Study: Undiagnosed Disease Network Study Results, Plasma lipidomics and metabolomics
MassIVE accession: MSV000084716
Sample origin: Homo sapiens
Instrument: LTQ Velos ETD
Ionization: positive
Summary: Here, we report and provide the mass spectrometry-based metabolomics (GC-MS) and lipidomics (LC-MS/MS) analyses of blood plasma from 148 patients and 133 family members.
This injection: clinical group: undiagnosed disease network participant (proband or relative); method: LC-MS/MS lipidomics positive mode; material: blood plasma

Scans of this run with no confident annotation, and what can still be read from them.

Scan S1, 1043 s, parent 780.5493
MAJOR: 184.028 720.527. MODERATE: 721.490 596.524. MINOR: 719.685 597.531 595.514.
Likely the lipid PC 36:5 (C44H78NO8P, [M+H]+).

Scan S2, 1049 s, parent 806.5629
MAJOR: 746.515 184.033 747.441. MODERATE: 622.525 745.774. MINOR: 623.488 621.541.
Tentative composition C46H81NO8P+. This scan alone may not settle the call.

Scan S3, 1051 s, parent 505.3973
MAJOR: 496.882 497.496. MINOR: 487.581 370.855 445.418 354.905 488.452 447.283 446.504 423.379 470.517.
Tentative composition C30H53N2O4+. This scan alone may not settle the call. Some main peaks are unassigned, so the spectrum may be mixed.

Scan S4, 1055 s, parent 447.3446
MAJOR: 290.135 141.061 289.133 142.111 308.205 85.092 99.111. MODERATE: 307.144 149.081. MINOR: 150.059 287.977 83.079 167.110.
Tentative composition C28H47O4+. This scan alone may not settle the call. Some main peaks are unassigned, so the spectrum may be mixed.

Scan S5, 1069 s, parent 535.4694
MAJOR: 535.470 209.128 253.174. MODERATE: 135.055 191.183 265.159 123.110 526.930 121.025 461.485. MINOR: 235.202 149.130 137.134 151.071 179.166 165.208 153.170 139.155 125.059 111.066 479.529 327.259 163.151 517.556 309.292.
Composition C34H63O4+; not identified further. This scan alone may not settle the call. Some main peaks are unassigned, so the spectrum may be mixed.

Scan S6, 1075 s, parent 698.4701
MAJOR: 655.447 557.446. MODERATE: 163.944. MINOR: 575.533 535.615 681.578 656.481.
Composition C36H70NNaO8P+; not identified further. This scan alone may not settle the call. Some main peaks are unassigned, so the spectrum may be mixed.

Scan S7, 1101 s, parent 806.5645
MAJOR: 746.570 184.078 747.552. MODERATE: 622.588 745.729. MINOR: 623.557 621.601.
Composition C46H81NO8P+; not identified further. This scan alone may not settle the call.

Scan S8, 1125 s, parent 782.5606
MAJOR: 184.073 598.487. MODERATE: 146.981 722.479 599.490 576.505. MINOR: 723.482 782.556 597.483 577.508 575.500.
Assigned ions: 597.483 C32H70O7P+, 184.073 C5H15NO4P+. Tentative composition C44H81NO8P+. Likely class: Glycerophospholipids.

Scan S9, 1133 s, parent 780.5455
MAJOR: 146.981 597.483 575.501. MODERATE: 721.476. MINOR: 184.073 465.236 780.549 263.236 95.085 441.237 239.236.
Ion C42H80NNaO8P+, likely [M+Na]+ of C42H80NO8P; structure open. Likely class: Glycerophospholipids.

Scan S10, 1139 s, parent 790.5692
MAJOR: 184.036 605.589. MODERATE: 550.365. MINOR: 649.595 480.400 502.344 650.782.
Tentative composition C46H81NO7P+. This scan alone may not settle the call.

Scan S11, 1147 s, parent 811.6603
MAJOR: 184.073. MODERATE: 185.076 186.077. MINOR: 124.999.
A weak lead: SM 42:3;O2, C47H91N2O6P, [M+H]+.

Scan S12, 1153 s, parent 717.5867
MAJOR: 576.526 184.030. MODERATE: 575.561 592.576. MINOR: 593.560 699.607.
Tentative composition C40H82N2O6P+.

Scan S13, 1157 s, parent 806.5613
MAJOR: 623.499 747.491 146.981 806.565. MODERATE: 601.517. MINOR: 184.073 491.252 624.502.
Tentative composition C44H82NNaO8P+. Likely class: Glycerophospholipids.

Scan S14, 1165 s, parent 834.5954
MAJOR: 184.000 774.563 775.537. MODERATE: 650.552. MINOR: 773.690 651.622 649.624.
Tentative composition C48H85NO8P+. This scan alone may not settle the call.

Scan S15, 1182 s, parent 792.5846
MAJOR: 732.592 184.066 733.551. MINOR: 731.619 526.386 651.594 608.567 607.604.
Tentative composition C46H83NO7P+. This scan alone may not settle the call.

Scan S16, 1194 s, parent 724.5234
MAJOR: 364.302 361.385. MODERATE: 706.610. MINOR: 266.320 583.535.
Tentative composition C41H75NO7P+. This scan alone may not settle the call.

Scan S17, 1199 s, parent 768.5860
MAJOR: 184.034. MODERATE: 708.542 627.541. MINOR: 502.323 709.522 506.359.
Tentative composition C44H83NO7P+. This scan alone may not settle the call. Some main peaks are unassigned, so the spectrum may be mixed.

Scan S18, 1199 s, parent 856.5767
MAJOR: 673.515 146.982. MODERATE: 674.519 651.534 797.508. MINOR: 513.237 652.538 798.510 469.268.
Main product ions: 797.508 C45H75NaO8P+, 651.534 C43H71O4+, 513.237 C27H39NaO6P+, 146.982 C2H5NaO4P+. A weak lead: PC 40:6, C48H84NO8P, [M+Na]+.

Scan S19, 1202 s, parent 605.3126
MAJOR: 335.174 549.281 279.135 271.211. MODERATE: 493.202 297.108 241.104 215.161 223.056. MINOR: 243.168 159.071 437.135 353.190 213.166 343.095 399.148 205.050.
Composition C33H51O6P2+; not identified further. This scan alone may not settle the call.
